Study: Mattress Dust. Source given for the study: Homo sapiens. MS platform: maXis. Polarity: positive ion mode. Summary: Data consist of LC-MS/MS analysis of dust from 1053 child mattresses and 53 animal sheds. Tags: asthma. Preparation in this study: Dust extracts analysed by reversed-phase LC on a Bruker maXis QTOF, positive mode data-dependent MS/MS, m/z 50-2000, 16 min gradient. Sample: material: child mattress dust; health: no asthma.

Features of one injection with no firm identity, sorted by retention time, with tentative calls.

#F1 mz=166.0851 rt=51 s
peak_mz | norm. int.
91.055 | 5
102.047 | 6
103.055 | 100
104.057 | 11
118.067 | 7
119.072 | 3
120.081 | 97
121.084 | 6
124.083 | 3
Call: [M+H]+ of C9H11NO2; best candidate, uncertain: Phenylalanine, NC(Cc1ccccc1)C(=O)O.
Assigned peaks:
  91.055 C7H7+ loss of C2H5NO2
  103.055 C8H7+ loss of CH5NO2
  118.067 C8H8N+ loss of CH4O2
  120.081 C8H10N+ loss of CH2O2
Ranked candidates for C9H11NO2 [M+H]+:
  0.67 Phenylalanine, NC(Cc1ccccc1)C(=O)O
  0.33 not listed

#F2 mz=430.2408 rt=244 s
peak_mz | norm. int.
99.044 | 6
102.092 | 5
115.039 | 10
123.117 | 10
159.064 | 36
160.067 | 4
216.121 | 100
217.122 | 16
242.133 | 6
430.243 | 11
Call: Likely COC(=O)CCC(=O)OCCN1C(C)(C)CC(OC(=O)CCC(=O)OC)CC1(C)C (C21H35NO8, [M+H]+). Likely class: Carboxylic acids and derivatives.
Assigned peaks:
  99.044 C5H7O2+
  102.092 C5H12NO+
  115.039 C5H7O3+ (piece *C(=O)CCC(=O)OC)
  123.117 C9H15+
  159.064 C7H11O4+ (piece *CCOC(=O)CCC(=O)OC)
  216.121 C10H18NO4+
  430.243 precursor
Ranked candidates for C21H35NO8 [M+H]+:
  0.78 COC(=O)CCC(=O)OCCN1C(C)(C)CC(OC(=O)CCC(=O)OC)CC1(C)C
  0.22 not listed

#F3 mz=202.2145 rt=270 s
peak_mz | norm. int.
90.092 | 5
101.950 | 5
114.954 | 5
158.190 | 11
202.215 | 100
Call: Ion C12H28NO+, likely [M+H]+ of C12H27NO; structure open. A better scan would help confirm this.
Assigned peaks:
  90.092 C4H12NO+
  158.190 C10H24N+ loss of C2H4O
  202.215 precursor
